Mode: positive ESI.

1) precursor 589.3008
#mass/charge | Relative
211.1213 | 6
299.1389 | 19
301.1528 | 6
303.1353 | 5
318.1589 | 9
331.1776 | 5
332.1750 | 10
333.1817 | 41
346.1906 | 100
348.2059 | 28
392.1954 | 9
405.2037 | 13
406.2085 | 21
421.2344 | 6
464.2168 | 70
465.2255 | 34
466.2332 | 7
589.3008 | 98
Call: C33H41N4O6+; most likely C33H40N4O6 as [M+H]+. No structure assigned. Likely class: Tetrapyrroles and derivatives. (p = 0.85). Eluted at 320 s.
Ranked candidates for C33H40N4O6 [M+H]+: 0.10 CC=C1C(=CC2=NC(=Cc3[nH]c(CC4NC(=O)C(CC)=C4C)c(C)c3CCC(=O)O)C(CCC(=O)O)=C2C)NC(=O)C1C (in silico) | 0.90 something else

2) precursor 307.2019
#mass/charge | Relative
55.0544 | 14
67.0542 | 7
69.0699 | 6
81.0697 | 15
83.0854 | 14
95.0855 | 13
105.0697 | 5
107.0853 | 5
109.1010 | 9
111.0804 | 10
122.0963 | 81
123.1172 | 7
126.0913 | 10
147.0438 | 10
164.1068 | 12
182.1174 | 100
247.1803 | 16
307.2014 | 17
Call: Neutral losses: C2H4O2 to 247.1803. Best ion formula, uncertain: C17H27N2O3+. (p = 0.64). Eluted at 319 s.

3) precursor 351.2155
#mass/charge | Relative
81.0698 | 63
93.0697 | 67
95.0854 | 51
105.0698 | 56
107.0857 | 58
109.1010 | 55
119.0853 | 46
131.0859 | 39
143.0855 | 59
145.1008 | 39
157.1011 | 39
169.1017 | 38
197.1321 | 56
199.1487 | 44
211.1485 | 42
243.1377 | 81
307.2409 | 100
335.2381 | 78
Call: Best ion formula, uncertain: C20H31O5+. (p = 0.70). Eluted at 317 s.

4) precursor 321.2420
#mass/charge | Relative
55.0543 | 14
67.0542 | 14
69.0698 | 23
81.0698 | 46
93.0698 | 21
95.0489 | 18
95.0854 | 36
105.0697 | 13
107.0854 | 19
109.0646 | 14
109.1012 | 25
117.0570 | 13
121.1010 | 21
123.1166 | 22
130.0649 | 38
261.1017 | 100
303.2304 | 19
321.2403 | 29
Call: Neutral losses: H2O to 303.2304. The ion is C20H33O3+. (p = 1.00). Eluted at 314 s.

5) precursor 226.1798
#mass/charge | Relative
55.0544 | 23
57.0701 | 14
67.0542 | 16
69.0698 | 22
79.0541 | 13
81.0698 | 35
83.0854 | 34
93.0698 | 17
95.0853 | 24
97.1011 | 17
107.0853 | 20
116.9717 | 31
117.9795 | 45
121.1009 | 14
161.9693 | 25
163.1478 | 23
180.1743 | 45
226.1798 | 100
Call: Neutral losses: CH2O2 to 180.1743. Best ion formula, uncertain: C13H24NO2+. (p = 0.81). Eluted at 322 s.
Ranked candidates for C13H25NO3 [M+H-H2O]+: 0.11 13-amino-13-oxotridecanoic acid, NC(=O)CCCCCCCCCCCC(=O)O (in silico) | 0.89 something else

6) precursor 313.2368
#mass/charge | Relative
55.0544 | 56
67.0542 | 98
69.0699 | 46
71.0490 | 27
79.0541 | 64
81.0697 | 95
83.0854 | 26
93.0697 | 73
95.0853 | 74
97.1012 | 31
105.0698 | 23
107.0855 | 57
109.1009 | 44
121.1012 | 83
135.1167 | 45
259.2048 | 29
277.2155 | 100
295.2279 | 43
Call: Neutral losses: 2 H2O to 277.2155, 3 H2O to 259.2048. Fragments with one fitting formula: 121.1012 C9H13+, 95.0853 C7H11+, 93.0697 C7H9+, 81.0697 C6H9+, 67.0542 C5H7+. Eluted at 317 s.

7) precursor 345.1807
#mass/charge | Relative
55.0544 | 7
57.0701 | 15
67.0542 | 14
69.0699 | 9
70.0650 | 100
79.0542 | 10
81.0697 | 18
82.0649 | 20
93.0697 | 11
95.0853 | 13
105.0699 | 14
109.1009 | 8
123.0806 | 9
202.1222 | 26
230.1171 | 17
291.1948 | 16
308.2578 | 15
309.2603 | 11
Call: Fragments: 230.1171 C14H16NO2+, 202.1222 C13H16NO+, 82.0649 C5H8N+, 81.0697 C6H9+, 70.0650 C4H8N+, 57.0701 C4H9+. C19H25N2O4+; most likely C19H24N2O4 as [M+H]+. No structure assigned. (p = 0.90). Eluted at 301 s.
Ranked candidates for C19H24N2O4 [M+H]+: 0.15 O=C(O)C1CCCN1C(=O)C1CCCN1C(=O)CCc1ccccc1 (in silico) | 0.85 something else

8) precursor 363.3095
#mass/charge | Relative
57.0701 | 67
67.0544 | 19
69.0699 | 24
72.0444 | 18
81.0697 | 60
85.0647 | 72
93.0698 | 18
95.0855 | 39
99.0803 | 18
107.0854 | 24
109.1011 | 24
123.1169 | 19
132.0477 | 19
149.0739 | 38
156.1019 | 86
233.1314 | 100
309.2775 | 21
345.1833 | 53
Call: Neutral losses: 3 H2O to 309.2775. Fragments with one fitting formula: 156.1019 C8H14NO2+, 95.0855 C7H11+, 85.0647 C5H9O+, 81.0697 C6H9+, 57.0701 C4H9+. Eluted at 306 s.

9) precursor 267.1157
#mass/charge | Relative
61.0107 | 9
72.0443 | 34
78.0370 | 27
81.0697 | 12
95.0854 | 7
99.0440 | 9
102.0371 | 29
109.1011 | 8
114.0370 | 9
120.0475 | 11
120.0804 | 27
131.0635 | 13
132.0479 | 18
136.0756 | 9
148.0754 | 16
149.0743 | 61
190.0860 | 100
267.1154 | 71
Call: Fragments: 190.0860 C11H12NO2+, 149.0743 C5H13N2OS+. [M+H]+ of C13H18N2O2S, probably 3-[(2-phenylacetyl)amino]-N-(2-sulfanylethyl)propanamide, O=C(CCNC(=O)Cc1ccccc1)NCCS. (p = 0.71). Eluted at 306 s.
Ranked candidates for C13H18N2O2S [M+H]+: 0.71 3-[(2-phenylacetyl)amino]-N-(2-sulfanylethyl)propanamide, O=C(CCNC(=O)Cc1ccccc1)NCCS | 0.29 something else

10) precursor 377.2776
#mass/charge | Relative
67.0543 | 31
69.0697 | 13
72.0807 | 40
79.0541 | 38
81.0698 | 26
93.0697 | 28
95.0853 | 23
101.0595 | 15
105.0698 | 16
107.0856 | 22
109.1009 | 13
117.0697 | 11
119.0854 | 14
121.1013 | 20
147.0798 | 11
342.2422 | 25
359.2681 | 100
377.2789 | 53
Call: Neutral losses: H2O to 359.2681. Fragments with one fitting formula: 93.0697 C7H9+, 81.0698 C6H9+, 79.0541 C6H7+, 72.0807 C4H10N+, 67.0543 C5H7+. Ranked ion formulas (unconfirmed): C22H37N2O3+ 0.90. If right, neutral C22H36N2O3, [M+H]+. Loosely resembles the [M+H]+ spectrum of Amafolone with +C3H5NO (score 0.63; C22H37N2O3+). Eluted at 318 s.

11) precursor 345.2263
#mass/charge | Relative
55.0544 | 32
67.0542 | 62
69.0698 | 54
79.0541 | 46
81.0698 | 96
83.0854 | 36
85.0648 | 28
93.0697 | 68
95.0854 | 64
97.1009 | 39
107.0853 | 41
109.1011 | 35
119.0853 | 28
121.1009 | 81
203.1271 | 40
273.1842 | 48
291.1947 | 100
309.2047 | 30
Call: Neutral losses: 2 H2O to 309.2047, 3 H2O to 291.1947. Fragments with one fitting formula: 121.1009 C9H13+, 95.0854 C7H11+, 93.0697 C7H9+, 81.0698 C6H9+, 67.0542 C5H7+. Eluted at 311 s.

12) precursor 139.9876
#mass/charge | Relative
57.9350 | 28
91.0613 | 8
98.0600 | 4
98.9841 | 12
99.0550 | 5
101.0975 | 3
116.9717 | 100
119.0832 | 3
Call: Reads as inorganic or metal-containing ion. A better scan would help confirm this. (p = 0.78). Eluted at 320 s.

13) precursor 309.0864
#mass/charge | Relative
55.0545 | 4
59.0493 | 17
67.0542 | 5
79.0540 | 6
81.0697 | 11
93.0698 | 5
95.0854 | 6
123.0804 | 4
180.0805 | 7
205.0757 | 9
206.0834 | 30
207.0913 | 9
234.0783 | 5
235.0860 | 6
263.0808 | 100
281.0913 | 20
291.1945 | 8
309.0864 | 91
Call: Neutral losses: CO to 281.0913, CH2O2 to 263.0808. [M+H]+ of C17H12N2O4, probably Flazin, O=C(O)c1cc2c([nH]c3ccccc32)c(-c2ccc(CO)o2)n1. Likely class: Harmala alkaloids. (p = 0.72). Eluted at 303 s.
Ranked candidates for C17H12N2O4 [M+H]+: 0.72 Flazin, O=C(O)c1cc2c([nH]c3ccccc32)c(-c2ccc(CO)o2)n1 | 0.28 something else

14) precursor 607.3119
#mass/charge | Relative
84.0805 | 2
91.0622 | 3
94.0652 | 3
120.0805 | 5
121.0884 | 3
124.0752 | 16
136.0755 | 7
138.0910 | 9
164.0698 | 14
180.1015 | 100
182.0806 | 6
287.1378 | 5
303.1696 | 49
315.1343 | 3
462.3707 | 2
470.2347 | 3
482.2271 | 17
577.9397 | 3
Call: Peaks explained: 303.1696 C17H23N2O3+, 180.1015 C10H14NO2+. C33H43N4O7+; most likely C33H42N4O7 as [M+H]+. No structure assigned. Likely class: Tetrapyrroles and derivatives. (p = 0.81). Eluted at 313 s.

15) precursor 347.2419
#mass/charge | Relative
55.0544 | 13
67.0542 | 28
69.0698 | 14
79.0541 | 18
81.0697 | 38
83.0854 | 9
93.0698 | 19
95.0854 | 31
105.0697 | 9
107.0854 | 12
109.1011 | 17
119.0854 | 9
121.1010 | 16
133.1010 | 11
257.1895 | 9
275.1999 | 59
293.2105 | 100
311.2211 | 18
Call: Neutral losses: 2 H2O to 311.2211, 3 H2O to 293.2105. C18H35O6+; most likely C18H34O6 as [M+H]+. No structure assigned. Likely class: Fatty Acyls. (p = 0.99). Eluted at 318 s.
Ranked candidates for C18H34O6 [M+H]+: 0.30 Phloionic acid, O=C(O)CCCCCCCC(O)C(O)CCCCCCCC(=O)O | 0.70 something else

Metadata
Species: Mus musculus
Mass spectrometer: Q Exactive
Preparation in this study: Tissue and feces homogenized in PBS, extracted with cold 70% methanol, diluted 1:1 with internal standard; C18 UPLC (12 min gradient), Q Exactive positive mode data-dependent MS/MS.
Genotype: heterozygous Baat knockout
Material: feces
Extract: 70% methanol
Data set: BAAT knockout mouse metabolome
